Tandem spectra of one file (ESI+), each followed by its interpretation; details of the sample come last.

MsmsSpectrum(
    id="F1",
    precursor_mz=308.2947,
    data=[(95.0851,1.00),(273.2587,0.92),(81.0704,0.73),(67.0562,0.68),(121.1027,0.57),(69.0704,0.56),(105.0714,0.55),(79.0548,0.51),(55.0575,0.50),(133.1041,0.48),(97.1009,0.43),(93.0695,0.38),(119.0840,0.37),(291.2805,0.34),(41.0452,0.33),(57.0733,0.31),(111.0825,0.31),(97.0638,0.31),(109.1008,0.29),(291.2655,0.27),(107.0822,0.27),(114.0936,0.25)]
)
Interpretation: Likely formula C20H37NO ([M+H]+, ion C20H38NO+). It comes off at 487 s.
Annotated peaks: 69.0704 = C5H9+; 79.0548 = C6H7+; 81.0704 = C6H9+; 93.0695 = C7H9+; 95.0851 = C7H11+; 97.0638 = C6H9O+; 97.1009 = C7H13+; 105.0714 = C8H9+; 109.1008 = C8H13+; 121.1027 = C9H13+; 273.2587 = C20H33+ (loss of H2O + NH3)

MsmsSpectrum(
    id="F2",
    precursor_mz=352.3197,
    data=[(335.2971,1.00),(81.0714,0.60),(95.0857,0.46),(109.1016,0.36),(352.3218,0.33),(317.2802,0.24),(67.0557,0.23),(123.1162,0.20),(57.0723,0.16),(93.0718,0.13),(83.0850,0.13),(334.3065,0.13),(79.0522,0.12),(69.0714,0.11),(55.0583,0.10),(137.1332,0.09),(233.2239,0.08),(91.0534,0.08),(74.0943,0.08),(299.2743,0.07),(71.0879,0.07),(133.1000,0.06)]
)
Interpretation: Likely formula C22H38O2 ([M+NH4]+, ion C22H42NO2+). Likely class: Fatty Acyls. It comes off at 490 s.
Annotated peaks: 67.0557 = C5H7+; 69.0714 = C5H9+; 81.0714 = C6H9+; 83.0850 = C6H11+; 91.0534 = C7H7+; 95.0857 = C7H11+; 109.1016 = C8H13+; 123.1162 = C9H15+; 133.1000 = C10H13+; 137.1332 = C10H17+; 299.2743 = C22H35+ (loss of 2 H2O + NH3); 335.2971 = C22H39O2+ (loss of NH3); 352.3218 = precursor

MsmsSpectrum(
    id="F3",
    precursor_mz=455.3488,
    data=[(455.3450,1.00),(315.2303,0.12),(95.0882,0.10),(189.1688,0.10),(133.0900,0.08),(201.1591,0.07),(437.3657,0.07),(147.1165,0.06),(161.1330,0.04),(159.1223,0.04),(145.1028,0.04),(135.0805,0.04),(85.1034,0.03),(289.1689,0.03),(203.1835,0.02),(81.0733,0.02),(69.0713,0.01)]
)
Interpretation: Low-mass fragments fit 161.1330 C12H17+, 69.0713 C5H9+. It comes off at 492 s.

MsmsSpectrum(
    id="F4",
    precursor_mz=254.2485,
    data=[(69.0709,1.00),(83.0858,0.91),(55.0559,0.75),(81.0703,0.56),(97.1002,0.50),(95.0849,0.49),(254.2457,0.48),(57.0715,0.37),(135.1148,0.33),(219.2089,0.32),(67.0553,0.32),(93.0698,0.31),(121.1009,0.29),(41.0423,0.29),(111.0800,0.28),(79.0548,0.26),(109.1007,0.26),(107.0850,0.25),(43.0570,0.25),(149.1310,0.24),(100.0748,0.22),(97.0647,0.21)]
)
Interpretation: Tentatively the lipid FA 16:1 amide (C16H31NO, [M+H]+). It comes off at 493 s.
Annotated peaks: 57.0715 = C4H9+; 67.0553 = C5H7+; 69.0709 = C5H9+; 79.0548 = C6H7+; 81.0703 = C6H9+; 83.0858 = C6H11+; 93.0698 = C7H9+; 95.0849 = C7H11+; 97.0647 = C6H9O+; 97.1002 = C7H13+; 100.0748 = C5H10NO+; 107.0850 = C8H11+; 109.1007 = C8H13+; 111.0800 = C7H11O+; 121.1009 = C9H13+; 219.2089 = C16H27+ (loss of H2O + NH3); 254.2457 = precursor

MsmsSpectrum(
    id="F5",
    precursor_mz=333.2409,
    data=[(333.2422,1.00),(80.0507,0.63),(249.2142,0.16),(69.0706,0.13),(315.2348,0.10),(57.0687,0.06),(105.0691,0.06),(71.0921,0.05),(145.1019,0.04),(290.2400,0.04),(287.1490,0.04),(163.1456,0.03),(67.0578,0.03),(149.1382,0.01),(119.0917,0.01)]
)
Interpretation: The ion is C19H34NaO3+. Another ion of the same compound would help confirm this. It comes off at 493 s.

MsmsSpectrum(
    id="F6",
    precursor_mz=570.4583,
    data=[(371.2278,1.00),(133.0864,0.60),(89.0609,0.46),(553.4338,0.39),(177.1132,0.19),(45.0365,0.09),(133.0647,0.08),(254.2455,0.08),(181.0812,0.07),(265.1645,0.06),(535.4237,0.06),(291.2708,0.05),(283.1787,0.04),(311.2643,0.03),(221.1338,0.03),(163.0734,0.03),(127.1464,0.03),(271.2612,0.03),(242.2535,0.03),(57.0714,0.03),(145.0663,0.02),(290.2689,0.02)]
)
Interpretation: Precursor loses NH3 to 553.4338. Low-mass fragments fit 89.0609 C4H9O2+. It comes off at 493 s.

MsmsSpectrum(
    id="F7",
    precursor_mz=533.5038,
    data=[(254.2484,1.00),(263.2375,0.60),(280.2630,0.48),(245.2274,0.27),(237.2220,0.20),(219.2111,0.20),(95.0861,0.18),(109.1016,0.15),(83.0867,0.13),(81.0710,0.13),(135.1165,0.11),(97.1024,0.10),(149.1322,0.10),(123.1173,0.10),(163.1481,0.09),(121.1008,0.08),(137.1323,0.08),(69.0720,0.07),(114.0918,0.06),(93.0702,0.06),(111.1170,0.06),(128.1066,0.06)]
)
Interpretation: Ranked ion formulas (unconfirmed): C34H65N2O2+ 0.50. Assuming C34H65N2O2+: peaks explained: 280.2630 C18H34NO+, 263.2375 C18H31O+, 254.2484 C16H32NO+, 245.2274 C18H29+, 237.2220 C16H29O+, 219.2111 C16H27+, 163.1481 C12H19+, 149.1322 C11H17+, 137.1323 C10H17+, 135.1165 C10H15+, 128.1066 C7H14NO+, 123.1173 C9H15+, 121.1008 C9H13+, 114.0918 C6H12NO+, 111.1170 C8H15+, 109.1016 C8H13+, 97.1024 C7H13+, 95.0861 C7H11+, 93.0702 C7H9+, 83.0867 C6H11+, 81.0710 C6H9+. It comes off at 496 s.

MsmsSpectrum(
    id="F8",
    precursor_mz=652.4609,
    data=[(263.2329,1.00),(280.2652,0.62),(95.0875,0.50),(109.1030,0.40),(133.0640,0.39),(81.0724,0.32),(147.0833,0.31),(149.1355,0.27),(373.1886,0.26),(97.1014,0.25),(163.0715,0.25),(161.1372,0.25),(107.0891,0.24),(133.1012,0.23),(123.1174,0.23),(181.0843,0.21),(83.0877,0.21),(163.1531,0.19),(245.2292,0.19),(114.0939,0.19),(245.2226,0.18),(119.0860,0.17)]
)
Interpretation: Ion formula probably C46H58N3+. Another ion of the same compound would help confirm this. Some main peaks are unassigned, so the spectrum may be mixed. It comes off at 496 s.

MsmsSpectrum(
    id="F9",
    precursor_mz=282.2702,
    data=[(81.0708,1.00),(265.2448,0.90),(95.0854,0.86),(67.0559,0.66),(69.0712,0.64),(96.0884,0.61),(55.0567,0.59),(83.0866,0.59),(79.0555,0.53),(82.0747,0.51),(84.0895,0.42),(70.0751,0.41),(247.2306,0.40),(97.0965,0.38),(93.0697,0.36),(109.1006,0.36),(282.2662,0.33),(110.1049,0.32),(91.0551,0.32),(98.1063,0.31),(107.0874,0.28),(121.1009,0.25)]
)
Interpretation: Ion formula probably C18H34NO+. What was isolated is the M+2 isotope of that ion. It comes off at 496 s.

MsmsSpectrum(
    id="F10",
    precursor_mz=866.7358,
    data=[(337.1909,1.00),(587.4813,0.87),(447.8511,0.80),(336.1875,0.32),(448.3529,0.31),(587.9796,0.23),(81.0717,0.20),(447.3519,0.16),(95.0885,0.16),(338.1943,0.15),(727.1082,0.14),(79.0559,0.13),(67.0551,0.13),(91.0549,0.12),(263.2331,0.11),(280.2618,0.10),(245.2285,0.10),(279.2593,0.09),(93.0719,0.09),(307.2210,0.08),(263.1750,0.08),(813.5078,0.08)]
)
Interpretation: Low-mass fragments fit 91.0549 C7H7+, 79.0559 C6H7+, 67.0551 C5H7+. It comes off at 498 s.

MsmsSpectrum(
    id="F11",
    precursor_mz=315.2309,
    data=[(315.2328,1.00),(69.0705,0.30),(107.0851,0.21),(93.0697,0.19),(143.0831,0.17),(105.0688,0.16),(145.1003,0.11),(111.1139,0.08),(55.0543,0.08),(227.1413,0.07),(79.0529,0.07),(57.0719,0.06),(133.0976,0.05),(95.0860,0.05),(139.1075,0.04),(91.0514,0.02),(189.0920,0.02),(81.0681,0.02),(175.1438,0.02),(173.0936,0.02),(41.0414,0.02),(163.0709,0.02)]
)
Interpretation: Low-mass fragments fit 95.0860 C7H11+, 69.0705 C5H9+, 55.0543 C4H7+. Ranked ion formulas (unconfirmed): C19H32NaO2+ 0.26. It comes off at 500 s.

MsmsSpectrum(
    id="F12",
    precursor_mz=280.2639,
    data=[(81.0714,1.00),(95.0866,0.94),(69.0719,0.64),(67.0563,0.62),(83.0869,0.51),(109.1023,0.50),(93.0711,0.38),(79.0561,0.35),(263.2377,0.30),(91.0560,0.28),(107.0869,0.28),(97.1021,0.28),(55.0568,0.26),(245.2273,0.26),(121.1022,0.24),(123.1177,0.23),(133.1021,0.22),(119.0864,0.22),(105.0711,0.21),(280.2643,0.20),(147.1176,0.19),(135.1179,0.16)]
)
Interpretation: Tentatively the lipid FA 18:2 amide (C18H33NO, [M+H]+). It comes off at 502 s.
Annotated peaks: 81.0714 = C6H9+; 83.0869 = C6H11+; 93.0711 = C7H9+; 95.0866 = C7H11+; 97.1021 = C7H13+; 105.0711 = C8H9+; 107.0869 = C8H11+; 109.1023 = C8H13+; 119.0864 = C9H11+; 121.1022 = C9H13+; 123.1177 = C9H15+; 133.1021 = C10H13+; 135.1179 = C10H15+; 147.1176 = C11H15+; 245.2273 = C18H29+ (loss of H2O + NH3); 263.2377 = C18H31O+ (loss of NH3); 280.2643 = precursor

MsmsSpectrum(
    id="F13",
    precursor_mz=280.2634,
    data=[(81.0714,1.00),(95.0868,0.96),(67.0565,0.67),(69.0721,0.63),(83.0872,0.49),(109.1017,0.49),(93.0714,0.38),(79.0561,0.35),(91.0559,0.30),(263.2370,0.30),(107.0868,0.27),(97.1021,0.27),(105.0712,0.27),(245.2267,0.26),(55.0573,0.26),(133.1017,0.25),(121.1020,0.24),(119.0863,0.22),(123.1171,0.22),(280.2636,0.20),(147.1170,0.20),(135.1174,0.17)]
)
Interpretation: Tentatively the lipid FA 18:2 amide (C18H33NO, [M+H]+). It comes off at 504 s.
Annotated peaks: 81.0714 = C6H9+; 83.0872 = C6H11+; 91.0559 = C7H7+; 93.0714 = C7H9+; 95.0868 = C7H11+; 97.1021 = C7H13+; 105.0712 = C8H9+; 107.0868 = C8H11+; 109.1017 = C8H13+; 119.0863 = C9H11+; 121.1020 = C9H13+; 123.1171 = C9H15+; 133.1017 = C10H13+; 135.1174 = C10H15+; 147.1170 = C11H15+; 245.2267 = C18H29+ (loss of H2O + NH3); 263.2370 = C18H31O+ (loss of NH3); 280.2636 = precursor

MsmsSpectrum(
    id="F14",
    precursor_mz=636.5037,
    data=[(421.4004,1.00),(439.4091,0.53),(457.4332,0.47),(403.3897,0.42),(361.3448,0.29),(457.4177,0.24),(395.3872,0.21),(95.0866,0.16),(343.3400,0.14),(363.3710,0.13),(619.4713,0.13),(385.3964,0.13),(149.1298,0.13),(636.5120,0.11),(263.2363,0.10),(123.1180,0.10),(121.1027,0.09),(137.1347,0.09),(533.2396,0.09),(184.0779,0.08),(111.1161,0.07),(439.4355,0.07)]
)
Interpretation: The ion is C34H70NO9+. A better scan would help confirm this. It comes off at 507 s.

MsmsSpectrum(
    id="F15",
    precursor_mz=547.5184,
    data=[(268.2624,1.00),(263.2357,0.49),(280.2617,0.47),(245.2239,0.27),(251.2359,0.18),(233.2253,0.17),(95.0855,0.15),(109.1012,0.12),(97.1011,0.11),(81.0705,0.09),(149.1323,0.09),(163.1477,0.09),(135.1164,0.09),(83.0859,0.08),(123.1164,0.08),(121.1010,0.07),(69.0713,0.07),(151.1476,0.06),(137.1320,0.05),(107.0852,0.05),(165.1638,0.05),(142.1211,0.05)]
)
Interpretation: Ranked ion formulas (unconfirmed): C35H67N2O2+ 0.53. Assuming C35H67N2O2+: assigned ions: 280.2617 C18H34NO+, 268.2624 C17H34NO+, 263.2357 C18H31O+, 251.2359 C17H31O+, 245.2239 C13H29N2O2+, 233.2253 C17H29+, 165.1638 C12H21+, 163.1477 C12H19+, 151.1476 C11H19+, 149.1323 C11H17+, 137.1320 C10H17+, 135.1164 C10H15+, 123.1164 C9H15+, 121.1010 C9H13+, 109.1012 C8H13+, 107.0852 C8H11+, 97.1011 C7H13+, 95.0855 C7H11+, 83.0859 C6H11+, 81.0705 C6H9+, 69.0713 C5H9+. It comes off at 508 s.

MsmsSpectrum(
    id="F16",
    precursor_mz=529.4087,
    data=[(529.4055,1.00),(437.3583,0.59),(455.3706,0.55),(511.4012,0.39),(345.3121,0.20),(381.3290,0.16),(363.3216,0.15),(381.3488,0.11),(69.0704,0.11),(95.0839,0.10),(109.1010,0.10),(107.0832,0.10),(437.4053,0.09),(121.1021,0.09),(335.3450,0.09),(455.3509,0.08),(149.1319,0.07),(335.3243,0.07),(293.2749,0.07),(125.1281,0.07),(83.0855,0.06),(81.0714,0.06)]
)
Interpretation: Ion formula probably C30H57O7+. A better scan would help confirm this. It comes off at 511 s.

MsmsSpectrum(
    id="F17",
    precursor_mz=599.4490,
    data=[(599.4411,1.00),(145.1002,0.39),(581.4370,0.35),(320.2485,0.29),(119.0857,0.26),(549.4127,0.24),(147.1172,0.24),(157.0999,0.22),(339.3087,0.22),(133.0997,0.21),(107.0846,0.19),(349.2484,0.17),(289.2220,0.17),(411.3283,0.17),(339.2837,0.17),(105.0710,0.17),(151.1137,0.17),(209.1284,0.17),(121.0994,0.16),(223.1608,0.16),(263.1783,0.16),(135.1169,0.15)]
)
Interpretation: Precursor loses H2O to 581.4370. Low-mass fragments fit 147.1172 C11H15+, 119.0857 C9H11+, 105.0710 C8H9+. It comes off at 513 s.

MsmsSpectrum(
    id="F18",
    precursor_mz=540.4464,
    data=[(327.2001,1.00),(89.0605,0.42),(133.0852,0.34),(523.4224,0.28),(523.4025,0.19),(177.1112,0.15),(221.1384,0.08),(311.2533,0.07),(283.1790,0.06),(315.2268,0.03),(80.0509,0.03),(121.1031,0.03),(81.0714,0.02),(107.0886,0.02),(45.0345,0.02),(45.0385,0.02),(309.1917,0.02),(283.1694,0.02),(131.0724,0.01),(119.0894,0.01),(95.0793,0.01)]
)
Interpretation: Likely formula C28H58O8 ([M+NH4]+, ion C28H62NO8+). It comes off at 515 s.
Chance of each structure for C28H58O8 [M+NH4]+: CCCCCCCCCCCCCCOCCOCCOCCOCCOCCOCCOCCO, p=26%; CCCCCCCCCCCCC(C)OCCOCCOCCOCCOCCOCCOCCO (in silico), p=6%; other, p=68%
Annotated peaks: 327.2001 = C14H31O8+; 523.4224 = C28H59O8+ (loss of NH3)

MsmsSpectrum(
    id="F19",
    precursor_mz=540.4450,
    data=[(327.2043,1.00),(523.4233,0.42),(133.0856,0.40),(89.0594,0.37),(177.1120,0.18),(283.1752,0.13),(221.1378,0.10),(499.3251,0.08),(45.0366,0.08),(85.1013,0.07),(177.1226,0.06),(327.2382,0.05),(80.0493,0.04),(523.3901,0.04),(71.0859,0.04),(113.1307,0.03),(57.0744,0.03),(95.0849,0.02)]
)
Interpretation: Likely formula C28H58O8 ([M+NH4]+, ion C28H62NO8+). It comes off at 517 s.
Chance of each structure for C28H58O8 [M+NH4]+: CCCCCCCCCCCCCCOCCOCCOCCOCCOCCOCCOCCO, p=26%; CCCCCCCCCCCCC(C)OCCOCCOCCOCCOCCOCCOCCO (in silico), p=6%; other, p=68%
Annotated peaks: 85.1013 = C6H13+; 283.1752 = C12H27O7+; 327.2043 = C14H31O8+; 523.4233 = C28H59O8+ (loss of NH3)

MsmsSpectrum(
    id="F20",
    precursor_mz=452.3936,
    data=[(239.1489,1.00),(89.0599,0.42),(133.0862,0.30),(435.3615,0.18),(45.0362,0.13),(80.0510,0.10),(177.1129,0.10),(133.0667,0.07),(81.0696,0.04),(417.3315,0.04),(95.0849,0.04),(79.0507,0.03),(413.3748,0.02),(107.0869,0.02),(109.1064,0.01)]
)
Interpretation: Likely CCCCCCCCCCCCCCOCCOCCOCCOCCOCCO or a close isomer (C24H50O6, [M+NH4]+). Likely class: Organooxygen compounds. It comes off at 518 s.
Chance of each structure for C24H50O6 [M+NH4]+: CCCCCCCCCCCCCCOCCOCCOCCOCCOCCO, p=72%; other, p=28%
Annotated peaks: 81.0696 = C6H9+; 239.1489 = C10H23O6+

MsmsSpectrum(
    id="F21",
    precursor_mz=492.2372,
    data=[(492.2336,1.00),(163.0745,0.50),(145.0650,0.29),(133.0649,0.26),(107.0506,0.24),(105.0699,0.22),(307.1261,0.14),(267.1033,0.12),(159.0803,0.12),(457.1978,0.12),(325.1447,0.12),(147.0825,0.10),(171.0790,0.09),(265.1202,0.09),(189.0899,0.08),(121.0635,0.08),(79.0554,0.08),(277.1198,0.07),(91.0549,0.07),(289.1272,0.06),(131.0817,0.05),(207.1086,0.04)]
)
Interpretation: Likely formula C29H30O6 ([M+NH4]+, ion C29H34NO6+). It comes off at 518 s.
Chance of each structure for C29H30O6 [M+NH4]+: c1ccc(OCC2CO2)c(Cc2cccc(Cc3ccccc3OCC3CO3)c2OCC2CO2)c1, p=9%; CC(c1ccc(OCC2CO2)cc1)(c1ccc(OCC2CO2)cc1)c1ccc(OCC2CO2)cc1, p=6%; c1cc(OCC2CO2)ccc1Cc1ccc(Cc2ccc(OCC3CO3)cc2)c(OCC2CO2)c1, p=4%; other, p=81%
Annotated peaks: 79.0554 = C6H7+; 91.0549 = C7H7+; 105.0699 = C8H9+; 107.0506 = C7H7O+; 121.0635 = C8H9O+; 133.0649 = C9H9O+; 145.0650 = C10H9O+; 159.0803 = C11H11O+; 163.0745 = C10H11O2+; 171.0790 = C12H11O+; 189.0899 = C12H13O2+; 265.1202 = C18H17O2+; 267.1033 = C17H15O3+; 325.1447 = C20H21O4+; 457.1978 = C29H29O5+ (loss of H2O + NH3); 492.2336 = precursor

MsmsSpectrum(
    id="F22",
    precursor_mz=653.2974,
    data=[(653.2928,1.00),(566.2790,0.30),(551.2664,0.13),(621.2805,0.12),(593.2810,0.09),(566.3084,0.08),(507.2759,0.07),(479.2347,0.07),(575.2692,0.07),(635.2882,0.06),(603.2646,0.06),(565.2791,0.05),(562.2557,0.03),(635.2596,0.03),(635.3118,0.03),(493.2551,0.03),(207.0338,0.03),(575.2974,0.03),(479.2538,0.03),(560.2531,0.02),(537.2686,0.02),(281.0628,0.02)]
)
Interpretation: Ion formula probably C37H41N4O7+. Likely class: Tetrapyrroles and derivatives. It comes off at 519 s.
Annotated peaks: 493.2551 = C30H37O6+; 551.2664 = C33H35N4O4+; 560.2531 = C35H34N3O4+ (loss of C2H7NO3); 565.2791 = C34H37N4O4+ (loss of C3H4O3); 575.2692 = C35H35N4O4+ (loss of C2H6O3); 575.2974 = C36H39N4O3+ (loss of CH2O4); 593.2810 = C35H37N4O5+ (loss of C2H4O2); 603.2646 = C36H35N4O5+ (loss of CH6O2); 635.2882 = C37H39N4O6+ (loss of H2O); 653.2928 = precursor

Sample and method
Source given for the study: unidentified soil organisms
MS platform: TripleTOF 5600
Method: positive mode, TripleTOF 5600
Material: soil
Data set: Nitrogen deposition soil samples
